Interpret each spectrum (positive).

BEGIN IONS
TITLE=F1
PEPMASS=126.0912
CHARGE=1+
55.055 61 C4H7+ loss of C3H5NO
67.055 29 C5H7+ loss of C2H5NO
69.070 39 C5H9+ loss of C2H3NO
69.993 31
79.055 93 C6H7+ loss of CH5NO
81.034 47 C5H5O+ loss of C2H7N
81.070 89 C6H9+ loss of CH3NO
85.065 34 C5H9O+ loss of C2H3N
97.065 26 C6H9O+ loss of CH3N
99.044 53
107.049 100
109.028 33
110.036 43
126.091 75 C7H12NO+ (precursor)
END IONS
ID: The ion is C7H12NO+. Elutes at 18 s.

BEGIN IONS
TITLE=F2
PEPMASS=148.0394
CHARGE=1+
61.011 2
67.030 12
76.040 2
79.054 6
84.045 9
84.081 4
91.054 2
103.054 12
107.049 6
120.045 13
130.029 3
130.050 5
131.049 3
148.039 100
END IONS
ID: Ion C8H6NO2+, likely [M+H]+ of C8H5NO2; structure open. Elutes at 32 s.

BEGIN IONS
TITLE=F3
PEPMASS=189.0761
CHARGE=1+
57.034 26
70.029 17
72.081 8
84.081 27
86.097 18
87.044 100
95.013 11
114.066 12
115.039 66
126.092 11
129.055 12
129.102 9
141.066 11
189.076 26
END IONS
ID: Precursor loses C2H4O2 to 129.055, C5H8O4 to 57.034. Low-mass fragments fit 141.066 C6H9N2O2+, 115.039 C5H7O3+, 87.044 C4H7O2+, 84.081 C5H10N+, 70.029 C3H4NO+, 57.034 C3H5O+. Formula: undetermined. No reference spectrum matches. Elutes at 34 s.

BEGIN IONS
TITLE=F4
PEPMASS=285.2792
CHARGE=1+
55.055 21 C4H7+
57.070 100 C4H9+
67.055 11 C5H7+
69.070 37 C5H9+
71.086 83 C5H11+
81.070 32 C6H9+
83.086 35 C6H11+
85.101 38 C6H13+
89.060 26
95.086 28 C7H11+
97.101 23 C7H13+
103.075 26 C5H11O2+
109.101 24 C8H13+
285.282 35 C18H37O2+ (precursor)
END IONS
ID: Likely stearic acid, CCCCCCCCCCCCCCCCCC(=O)O or a close isomer (C18H36O2, [M+H]+). Likely class: Fatty Acyls. Elutes at 9 s.
Candidates for C18H36O2 [M+H]+, with the chance of each: stearic acid, CCCCCCCCCCCCCCCCCC(=O)O (0.28); ethyl hexadecanoate, CCCCCCCCCCCCCCCC(=O)OCC (0.06); something else (0.66)

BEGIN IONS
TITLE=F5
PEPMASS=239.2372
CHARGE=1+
57.070 57 C4H9+
67.055 21 C5H7+
69.070 19 C5H9+
71.086 40 C5H11+
81.070 26 C6H9+
83.086 19 C6H11+
85.101 18 C6H13+
95.086 39 C7H11+
109.101 22 C8H13+
134.096 16
166.078 17
178.078 23
193.102 100
193.122 17
END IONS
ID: The ion is C16H31O+. Elutes at 7 s.

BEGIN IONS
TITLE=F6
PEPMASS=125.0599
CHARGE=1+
55.055 23 C4H7+ loss of C3H2O2
69.070 16 C5H9+ loss of C2O2
79.018 15 C5H3O+ loss of C2H6O
79.055 39 C6H7+ loss of CH2O2
81.070 11 C6H9+ loss of CO2
82.053 41
83.050 15 C5H7O+ loss of C2H2O
83.056 68
97.029 18 C5H5O2+ loss of C2H4
97.065 12 C6H9O+ loss of CO
107.049 51 C7H7O+ loss of H2O
110.036 22 C6H6O2+•
111.044 13 C6H7O2+ loss of CH2
125.060 100 C7H9O2+ (precursor)
END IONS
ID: Ion C7H9O2+, likely [M+H]+ of C7H8O2; structure open. Elutes at 9 s.
Candidates for C7H8O2 [M+H]+, with the chance of each: Methylhydroquinone, Cc1cc(O)ccc1O (0.11); Guaiacol, COc1ccccc1O (0.11); Gastrodigenin, OCc1ccc(O)cc1 (0.07); 3-methylcatechol, Cc1cccc(O)c1O (0.07); 4-Methylcatechol, Cc1ccc(O)c(O)c1 (0.07); something else (0.57)

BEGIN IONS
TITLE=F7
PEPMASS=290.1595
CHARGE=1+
60.081 25 C3H10N+
72.081 4
85.029 100 C4H5O2+
86.097 8 C5H12N+
101.060 18 C5H9O2+
103.039 4 C4H7O3+
111.044 21 C6H7O2+
113.060 3
129.055 38 C6H9O3+
144.102 6 C7H14NO2+
147.065 7 C6H11O4+
213.076 15 C10H13O5+ loss of C3H11NO
231.087 31 C10H15O6+ loss of C3H9N
290.160 91 C13H24NO6+ (precursor)
END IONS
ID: A weak lead: CAR 6:1;O2, C13H23NO6, [M+H]+. Elutes at 37 s.

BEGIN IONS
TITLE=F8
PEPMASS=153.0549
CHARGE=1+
79.055 13 C6H7+ loss of C2H2O3
93.070 21
97.065 6 C6H9O+ loss of C2O2
107.049 100 C7H7O+ loss of CH2O2
107.086 13
109.065 11 C7H9O+ loss of CO2
110.071 80
111.044 27 C6H7O2+ loss of C2H2O
111.080 12
125.060 21 C7H9O2+ loss of CO
126.043 9
135.044 7 C8H7O2+ loss of H2O
135.081 8
153.055 14 C8H9O3+ (precursor)
END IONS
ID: Ion C8H9O3+, likely [M+H]+ of C8H8O3; structure open. Elutes at 4 s.
Candidates for C8H8O3 [M+H]+, with the chance of each: 4-hydroxyphenylacetic acid, O=C(O)Cc1ccc(O)cc1 (0.06); 3-Hydroxyphenylacetic acid, O=C(O)Cc1cccc(O)c1 (0.06); 2,4'-dihydroxyacetophenone, O=C(CO)c1ccc(O)cc1 (0.04); something else (0.84)

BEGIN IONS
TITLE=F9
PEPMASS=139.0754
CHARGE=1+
55.055 26 C4H7+ loss of C4H4O2
67.055 30 C5H7+ loss of C3H4O2
69.070 27 C5H9+ loss of C3H2O2
79.055 35 C6H7+ loss of C2H4O2
81.021 28
83.049 26 C5H7O+ loss of C3H4O
93.070 56 C7H9+ loss of CH2O2
95.049 100 C6H7O+ loss of C2H4O
97.065 40 C6H9O+ loss of C2H2O
107.049 46 C7H7O+ loss of CH4O
111.044 91 C6H7O2+ loss of C2H4
121.029 43
122.060 29
139.076 38 C8H11O2+ (precursor)
END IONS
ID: Ion C8H11O2+, likely [M+H]+ of C8H10O2; structure open. Elutes at 22 s.

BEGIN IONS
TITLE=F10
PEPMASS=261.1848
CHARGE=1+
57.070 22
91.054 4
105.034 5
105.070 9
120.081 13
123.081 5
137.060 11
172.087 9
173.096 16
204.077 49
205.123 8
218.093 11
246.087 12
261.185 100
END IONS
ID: Precursor loses C4H8 to 205.123. Low-mass fragments fit 105.070 C8H9+, 91.054 C7H7+, 57.070 C4H9+. Formula: undetermined. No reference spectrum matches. Elutes at 21 s.

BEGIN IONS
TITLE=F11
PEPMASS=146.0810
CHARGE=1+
71.050 42 C4H7O+ loss of C2H5NO2
72.081 8 C4H10N+ loss of C2H2O3
76.040 100 C2H6NO2+ loss of C4H6O
84.045 5 C4H6NO+ loss of C2H6O2
84.081 3
86.060 3
95.013 7
100.076 4
100.112 7
104.071 5 C4H10NO2+ loss of C2H2O
127.095 7
128.071 5 C6H10NO2+ loss of H2O
130.050 3
146.081 3 C6H12NO3+ (precursor)
END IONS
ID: [M+H]+ of C6H11NO3; best candidate, uncertain: N-Isobutyrylglycine, CC(C)C(=O)NCC(=O)O. Likely class: Carboxylic acids and derivatives. Elutes at 33 s.
Candidates for C6H11NO3 [M+H]+, with the chance of each: N-Isobutyrylglycine, CC(C)C(=O)NCC(=O)O (0.65); N-butyrylglycine, CCCC(=O)NCC(=O)O (0.11); something else (0.24)

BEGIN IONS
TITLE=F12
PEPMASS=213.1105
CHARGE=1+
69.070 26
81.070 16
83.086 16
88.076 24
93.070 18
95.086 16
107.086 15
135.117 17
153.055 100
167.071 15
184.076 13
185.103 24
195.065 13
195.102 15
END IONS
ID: Ion formula probably C9H18NaO4+. This spectrum alone may not be enough to confirm it. Some main peaks are unassigned, so the spectrum may be mixed. Elutes at 21 s.

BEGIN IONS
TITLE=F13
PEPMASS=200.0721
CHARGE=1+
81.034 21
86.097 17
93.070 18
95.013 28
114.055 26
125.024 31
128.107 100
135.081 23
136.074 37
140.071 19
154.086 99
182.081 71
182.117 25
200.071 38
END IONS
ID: Ion formula probably C7H15NNaO2S+. Another ion of the same compound would help confirm this. Elutes at 38 s.

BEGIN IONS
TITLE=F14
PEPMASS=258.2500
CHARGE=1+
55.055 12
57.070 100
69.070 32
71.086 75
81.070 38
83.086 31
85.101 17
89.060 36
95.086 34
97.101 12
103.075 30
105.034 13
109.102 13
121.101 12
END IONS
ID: Low-mass fragments fit 57.070 C4H9+, 55.055 C4H7+. Formula: undetermined. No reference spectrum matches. Elutes at 13 s.

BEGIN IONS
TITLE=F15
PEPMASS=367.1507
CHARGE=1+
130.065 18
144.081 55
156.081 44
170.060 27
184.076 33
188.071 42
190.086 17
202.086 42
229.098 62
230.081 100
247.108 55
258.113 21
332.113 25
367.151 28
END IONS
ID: Precursor loses H2O + NH3 to 332.113. Ranked ion formulas (unconfirmed): C17H23N2O7+ 0.82. The first would be C17H22N2O7 as [M+H]+. If C17H23N2O7+: main product ions: 332.113 C17H18NO6+, 258.113 C15H16NO3+, 247.108 C13H15N2O3+, 230.081 C13H12NO3+, 229.098 C13H13N2O2+, 202.086 C12H12NO2+, 190.086 C11H12NO2+, 188.071 C11H10NO2+, 184.076 C12H10NO+, 170.060 C11H8NO+, 156.081 C11H10N+, 144.081 C10H10N+, 130.065 C9H8N+. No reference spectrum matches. Elutes at 35 s.

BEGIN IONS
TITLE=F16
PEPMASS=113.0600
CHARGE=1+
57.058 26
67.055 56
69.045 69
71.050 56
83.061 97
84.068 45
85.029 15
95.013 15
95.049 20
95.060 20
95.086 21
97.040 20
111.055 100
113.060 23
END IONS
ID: Ion C6H9O2+, likely [M+H]+ of C6H8O2; structure open. Some main peaks are unassigned, so the spectrum may be mixed. Elutes at 17 s.

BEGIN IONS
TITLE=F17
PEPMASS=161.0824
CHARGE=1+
54.034 11 C3H4N+
68.050 40 C4H6N+ loss of C4H3N3
79.029 15 C4H3N2+ loss of C4H6N2
93.045 67 C5H5N2+ loss of C3H4N2
95.060 22 C5H7N2+ loss of C3H2N2
96.044 23
105.034 76
111.055 11
118.065 13
119.061 20 C7H7N2+ loss of CH2N2
120.056 96 C6H6N3+ loss of C2H3N
121.064 29 C6H7N3+•
134.071 19 C7H8N3+ loss of HCN
161.082 100 C8H9N4+ (precursor)
END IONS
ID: Ion formula probably C8H9N4+. Elutes at 14 s.

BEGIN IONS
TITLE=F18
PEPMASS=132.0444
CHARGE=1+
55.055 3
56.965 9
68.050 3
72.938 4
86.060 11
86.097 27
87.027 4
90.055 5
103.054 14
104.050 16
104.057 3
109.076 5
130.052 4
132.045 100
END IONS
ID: Ion formula probably C8H6NO+. May be an in-source fragment. Elutes at 37 s.

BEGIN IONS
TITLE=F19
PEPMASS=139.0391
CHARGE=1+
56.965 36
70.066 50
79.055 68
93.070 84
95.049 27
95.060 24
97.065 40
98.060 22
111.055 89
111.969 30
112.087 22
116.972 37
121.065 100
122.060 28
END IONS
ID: Precursor loses CO2 to 95.049. Low-mass fragments fit 79.055 C6H7+. Formula: undetermined. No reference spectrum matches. Elutes at 32 s.

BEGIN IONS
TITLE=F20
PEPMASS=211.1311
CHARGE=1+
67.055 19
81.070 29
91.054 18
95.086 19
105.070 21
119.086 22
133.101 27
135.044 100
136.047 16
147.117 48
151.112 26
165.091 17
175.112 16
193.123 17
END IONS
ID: Low-mass fragments fit 147.117 C11H15+, 133.101 C10H13+, 119.086 C9H11+, 95.086 C7H11+, 91.054 C7H7+. Formula: undetermined. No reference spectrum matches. Elutes at 9 s.

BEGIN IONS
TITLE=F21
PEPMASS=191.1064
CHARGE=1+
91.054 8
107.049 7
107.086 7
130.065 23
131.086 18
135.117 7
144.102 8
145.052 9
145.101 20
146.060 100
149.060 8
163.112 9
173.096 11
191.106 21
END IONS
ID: The ion is C12H15O2+. Some main peaks are unassigned, so the spectrum may be mixed. Elutes at 10 s.

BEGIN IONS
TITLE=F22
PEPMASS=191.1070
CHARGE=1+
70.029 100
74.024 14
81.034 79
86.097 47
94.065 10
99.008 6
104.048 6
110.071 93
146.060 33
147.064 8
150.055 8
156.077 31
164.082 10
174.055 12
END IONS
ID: Low-mass fragments fit 86.097 C5H12N+, 81.034 C5H5O+. Formula: undetermined. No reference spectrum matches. Elutes at 32 s.

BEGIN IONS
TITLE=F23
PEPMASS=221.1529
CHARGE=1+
67.055 26 C5H7+
81.070 32 C6H9+
84.045 49
86.060 100
90.055 49
91.054 87 C7H7+
95.085 37 C7H11+
102.055 43
105.070 27 C8H9+
119.086 45 C9H11+
161.096 28 C11H13O+ loss of C3H8O
161.132 45 C12H17+ loss of C2H4O2
203.144 27 C14H19O+ loss of H2O
221.154 45 C14H21O2+ (precursor)
END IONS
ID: The ion is C14H21O2+. Elutes at 31 s.

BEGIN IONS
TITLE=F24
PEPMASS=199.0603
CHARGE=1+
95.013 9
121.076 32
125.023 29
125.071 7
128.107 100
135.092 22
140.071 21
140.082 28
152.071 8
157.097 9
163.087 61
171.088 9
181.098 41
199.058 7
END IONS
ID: The ion is C9H11O5+. This scan alone may not settle the call. Some main peaks are unassigned, so the spectrum may be mixed. Elutes at 33 s.

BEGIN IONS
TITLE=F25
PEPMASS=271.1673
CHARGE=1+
57.071 45 C4H9+
81.070 47 C6H9+
83.086 34 C6H11+
95.086 43 C7H11+
97.101 35 C7H13+
107.086 32 C8H11+
109.101 38 C8H13+
130.050 72
133.065 69 C9H9O+
157.065 54 C11H9O+
159.081 55 C11H11O+
225.091 58
253.159 100 C18H21O+ loss of H2O
254.082 36
END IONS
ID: Ion formula probably C18H23O2+. Elutes at 27 s.

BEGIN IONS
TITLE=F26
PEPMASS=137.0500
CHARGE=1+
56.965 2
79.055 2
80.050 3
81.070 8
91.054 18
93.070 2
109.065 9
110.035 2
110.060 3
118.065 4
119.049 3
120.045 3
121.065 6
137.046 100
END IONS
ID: Formula: undetermined. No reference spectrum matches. Elutes at 37 s.

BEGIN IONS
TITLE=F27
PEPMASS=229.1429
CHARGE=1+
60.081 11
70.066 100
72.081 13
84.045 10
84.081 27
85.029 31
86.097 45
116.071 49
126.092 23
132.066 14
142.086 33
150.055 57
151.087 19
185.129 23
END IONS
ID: Low-mass fragments fit 86.097 C5H12N+, 85.029 C4H5O2+, 84.081 C5H10N+, 72.081 C4H10N+, 70.066 C4H8N+, 60.081 C3H10N+. Formula: undetermined. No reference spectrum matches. Elutes at 33 s.

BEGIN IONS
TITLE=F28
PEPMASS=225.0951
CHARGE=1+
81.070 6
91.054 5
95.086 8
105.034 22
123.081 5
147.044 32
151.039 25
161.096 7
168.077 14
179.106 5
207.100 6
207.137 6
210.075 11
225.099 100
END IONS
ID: Low-mass fragments fit 95.086 C7H11+, 91.054 C7H7+, 81.070 C6H9+. Formula: undetermined. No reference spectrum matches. Elutes at 5 s.

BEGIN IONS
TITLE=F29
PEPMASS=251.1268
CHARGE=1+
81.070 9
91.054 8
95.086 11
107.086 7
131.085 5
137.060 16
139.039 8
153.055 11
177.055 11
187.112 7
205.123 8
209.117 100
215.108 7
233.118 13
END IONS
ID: Reads as magnesium adduct ion (MgC14H17N3+). Elutes at 7 s.

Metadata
Organism or sample type: Homo sapiens
MS platform: Q Exactive
Study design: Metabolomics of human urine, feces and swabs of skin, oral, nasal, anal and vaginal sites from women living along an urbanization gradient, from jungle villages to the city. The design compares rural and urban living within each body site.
This injection: extract: methanol; method: C18 positive ESI, Q Exactive; clinical group: healthy; material: urine
Title: Amerindians UrbanizationGradient
